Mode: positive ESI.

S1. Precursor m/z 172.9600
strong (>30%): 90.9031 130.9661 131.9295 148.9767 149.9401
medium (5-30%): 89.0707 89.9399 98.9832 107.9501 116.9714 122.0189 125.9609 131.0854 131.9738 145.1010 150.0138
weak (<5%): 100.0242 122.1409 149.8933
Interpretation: Likely inorganic or metal-containing ion. RT = 377 s

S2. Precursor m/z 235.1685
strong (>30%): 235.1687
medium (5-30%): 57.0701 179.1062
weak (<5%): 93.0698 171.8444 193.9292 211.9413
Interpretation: [M+H]+ of C15H22O2; best candidate, uncertain: 3,5-Ditert-butyl-4-hydroxybenzaldehyde, CC(C)(C)c1cc(C=O)cc(C(C)(C)C)c1O. RT = 377 s.
Possible structures for C15H22O2 [M+H]+ (probability): 0.62 3,5-Ditert-butyl-4-hydroxybenzaldehyde, CC(C)(C)c1cc(C=O)cc(C(C)(C)C)c1O | 0.11 3,5-Di-tert-butylsalicylaldehyde, CC(C)(C)c1cc(C=O)c(O)c(C(C)(C)C)c1 | 0.27 none of these
Peaks: 235.1687: C15H23O2+ (precursor) | 179.1062: C11H15O2+ loss of C4H8 | 93.0698: C7H9+ | 57.0701: C4H9+

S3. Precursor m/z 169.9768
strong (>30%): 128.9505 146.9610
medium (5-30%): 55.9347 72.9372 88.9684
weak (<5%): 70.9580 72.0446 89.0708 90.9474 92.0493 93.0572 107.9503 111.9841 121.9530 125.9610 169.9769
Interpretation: Likely inorganic or metal-containing ion. RT = 378 s

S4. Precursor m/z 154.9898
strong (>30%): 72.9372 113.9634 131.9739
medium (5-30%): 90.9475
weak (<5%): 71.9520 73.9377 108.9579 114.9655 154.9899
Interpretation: Likely inorganic or metal-containing ion. RT = 381 s

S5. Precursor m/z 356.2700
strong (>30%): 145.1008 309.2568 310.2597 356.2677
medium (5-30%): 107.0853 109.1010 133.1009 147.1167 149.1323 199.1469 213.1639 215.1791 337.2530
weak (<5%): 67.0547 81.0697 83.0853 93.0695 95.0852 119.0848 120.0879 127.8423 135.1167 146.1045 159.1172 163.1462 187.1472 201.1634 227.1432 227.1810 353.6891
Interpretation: Low-mass fragments fit 149.1323 C11H17+, 147.1167 C11H15+, 145.1008 C11H13+, 133.1009 C10H13+, 109.1010 C8H13+, 107.0853 C8H11+. No formula scored well. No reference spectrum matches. RT = 382 s

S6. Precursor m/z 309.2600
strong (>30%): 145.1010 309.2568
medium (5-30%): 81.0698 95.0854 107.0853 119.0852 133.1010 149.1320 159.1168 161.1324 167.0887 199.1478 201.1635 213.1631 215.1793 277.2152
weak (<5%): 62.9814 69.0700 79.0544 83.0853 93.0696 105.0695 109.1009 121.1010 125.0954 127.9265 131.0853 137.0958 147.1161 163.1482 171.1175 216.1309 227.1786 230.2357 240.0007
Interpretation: Low-mass fragments fit 149.1320 C11H17+, 121.1010 C9H13+, 109.1009 C8H13+, 107.0853 C8H11+, 95.0854 C7H11+, 93.0696 C7H9+, 83.0853 C6H11+, 81.0698 C6H9+, 79.0544 C6H7+, 69.0700 C5H9+. No formula scored well. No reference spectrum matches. RT = 383 s

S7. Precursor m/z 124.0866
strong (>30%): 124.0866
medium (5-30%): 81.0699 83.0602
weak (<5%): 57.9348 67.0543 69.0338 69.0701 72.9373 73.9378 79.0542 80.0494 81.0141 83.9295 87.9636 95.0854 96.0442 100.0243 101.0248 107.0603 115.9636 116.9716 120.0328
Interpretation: Ion formula C6H10N3+; adduct and structure open. RT = 386 s

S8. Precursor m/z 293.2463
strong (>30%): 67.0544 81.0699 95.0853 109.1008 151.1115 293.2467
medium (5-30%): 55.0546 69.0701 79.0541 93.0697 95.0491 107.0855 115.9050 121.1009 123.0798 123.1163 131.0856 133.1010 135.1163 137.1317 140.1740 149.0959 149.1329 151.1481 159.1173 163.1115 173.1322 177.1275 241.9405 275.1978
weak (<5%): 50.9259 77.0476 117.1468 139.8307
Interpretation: Tentatively the lipid FA 18:3 methyl ester (C19H32O2, [M+H]+). RT = 389 s.
Peaks: 293.2467: C19H33O2+ (precursor) | 177.1275: C12H17O+ | 163.1115: C11H15O+ | 159.1173: C12H15+ | 151.1481: C11H19+ | 151.1115: C10H15O+ | 149.1329: C11H17+ | 149.0959: C10H13O+ | 137.1317: C10H17+ | 135.1163: C10H15+ | 133.1010: C10H13+ | 131.0856: C10H11+ | 123.1163: C9H15+ | 123.0798: C8H11O+ | 121.1009: C9H13+ | 109.1008: C8H13+ | 107.0855: C8H11+ | 95.0853: C7H11+ | 95.0491: C6H7O+ | 93.0697: C7H9+ | 81.0699: C6H9+ | 79.0541: C6H7+ | 69.0701: C5H9+ | 67.0544: C5H7+ | 55.0546: C4H7+

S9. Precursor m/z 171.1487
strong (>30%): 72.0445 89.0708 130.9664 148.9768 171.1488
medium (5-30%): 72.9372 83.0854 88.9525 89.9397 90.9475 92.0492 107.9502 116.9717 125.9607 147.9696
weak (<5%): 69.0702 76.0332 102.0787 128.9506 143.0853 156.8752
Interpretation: [M+H]+ of C9H18N2O; best candidate, uncertain: 3-Cyclohexyl-1,1-dimethylurea, CN(C)C(=O)NC1CCCCC1. RT = 389 s

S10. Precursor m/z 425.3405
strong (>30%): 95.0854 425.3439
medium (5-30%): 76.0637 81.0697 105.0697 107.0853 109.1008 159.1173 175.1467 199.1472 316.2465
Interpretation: Ion formula probably C29H45O2+. Likely class: Steroids and steroid derivatives. RT = 391 s.
Possible structures for C29H44O2 [M+H]+ (probability): 0.12 CC12CCC(O)CC1=CCC1C2CCC2(C)C(C(=O)CCC34CCC(CC3)C4)CCC12 | 0.88 none of these
Peaks: 425.3439: C29H45O2+ (precursor) | 199.1472: C15H19+ | 175.1467: C13H19+ | 159.1173: C12H15+ | 109.1008: C8H13+ | 107.0853: C8H11+ | 105.0697: C8H9+ | 95.0854: C7H11+ | 81.0697: C6H9+

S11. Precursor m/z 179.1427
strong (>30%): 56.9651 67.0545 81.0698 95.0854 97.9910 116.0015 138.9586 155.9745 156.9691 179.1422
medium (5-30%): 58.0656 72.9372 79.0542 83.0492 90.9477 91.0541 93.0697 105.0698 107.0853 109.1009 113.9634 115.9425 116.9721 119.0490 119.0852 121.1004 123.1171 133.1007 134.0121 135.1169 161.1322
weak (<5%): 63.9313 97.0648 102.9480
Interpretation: Ion formula probably C12H19O+. Some main peaks are unassigned, so the spectrum may be mixed. RT = 391 s

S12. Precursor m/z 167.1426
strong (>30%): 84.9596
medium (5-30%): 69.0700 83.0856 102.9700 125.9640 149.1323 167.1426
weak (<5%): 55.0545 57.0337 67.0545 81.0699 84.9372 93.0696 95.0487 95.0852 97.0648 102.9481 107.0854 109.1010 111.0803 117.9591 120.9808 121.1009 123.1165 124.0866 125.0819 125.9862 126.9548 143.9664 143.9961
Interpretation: Ion formula C11H19O+; adduct and structure open. Some main peaks are unassigned, so the spectrum may be mixed. RT = 391 s

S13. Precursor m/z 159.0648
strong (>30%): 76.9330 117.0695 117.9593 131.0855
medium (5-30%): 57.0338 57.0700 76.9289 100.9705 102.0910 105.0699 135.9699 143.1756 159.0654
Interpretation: Likely inorganic or metal-containing ion. A better scan would help confirm this. RT = 392 s

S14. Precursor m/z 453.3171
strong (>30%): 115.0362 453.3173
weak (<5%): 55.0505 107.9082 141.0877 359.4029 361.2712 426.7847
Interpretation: Ion formula C24H46NaO6+; adduct and structure open. A better scan would help confirm this. RT = 393 s.
Peaks: 453.3173: C24H46NaO6+ (precursor) | 361.2712: C21H38NaO3+ loss of C3H8O3 | 115.0362: C3H8NaO3+

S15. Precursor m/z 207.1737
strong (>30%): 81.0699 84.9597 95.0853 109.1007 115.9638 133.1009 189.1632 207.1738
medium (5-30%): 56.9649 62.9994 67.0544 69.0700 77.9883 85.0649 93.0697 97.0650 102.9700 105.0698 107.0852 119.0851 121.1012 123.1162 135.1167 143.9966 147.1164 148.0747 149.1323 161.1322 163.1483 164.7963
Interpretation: Ion formula C14H23O+; adduct and structure open. RT = 394 s.
Peaks: 207.1738: C14H23O+ (precursor) | 189.1632: C14H21+ loss of H2O | 163.1483: C12H19+ loss of C2H4O | 161.1322: C12H17+ loss of C2H6O | 149.1323: C11H17+ loss of C3H6O | 147.1164: C11H15+ loss of C3H8O | 135.1167: C10H15+ loss of C4H8O | 133.1009: C10H13+ loss of C4H10O | 123.1162: C9H15+ loss of C5H8O | 121.1012: C9H13+ loss of C5H10O | 119.0851: C9H11+ loss of C5H12O | 109.1007: C8H13+ loss of C6H10O | 107.0852: C8H11+ | 105.0698: C8H9+ | 97.0650: C6H9O+ | 95.0853: C7H11+ | 93.0697: C7H9+ | 85.0649: C5H9O+ | 81.0699: C6H9+ | 69.0700: C5H9+ | 67.0544: C5H7+

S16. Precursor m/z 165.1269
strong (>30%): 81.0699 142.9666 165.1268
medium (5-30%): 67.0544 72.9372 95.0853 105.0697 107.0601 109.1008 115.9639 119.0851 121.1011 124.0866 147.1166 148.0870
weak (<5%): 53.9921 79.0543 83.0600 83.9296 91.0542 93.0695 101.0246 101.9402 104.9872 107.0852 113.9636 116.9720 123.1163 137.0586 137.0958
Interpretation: Ion formula C11H17O+; adduct and structure open. RT = 395 s

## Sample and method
Organism or sample type: Mus musculus
Acquired on: Q Exactive
Treatment: BBS (control)
Extract: methanol-water (1:1)
Sleep: sleep deprivation
Method: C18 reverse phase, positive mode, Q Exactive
Material: stool
Latitude and longitude as deposited: 42.06 N, 87.67 W
Time: necropsy
Strain: C57BL/6N
Study: ONR Primary - Stool
Keywords: sleep, GNPS, ONR, Stool, Metabolomics
Repository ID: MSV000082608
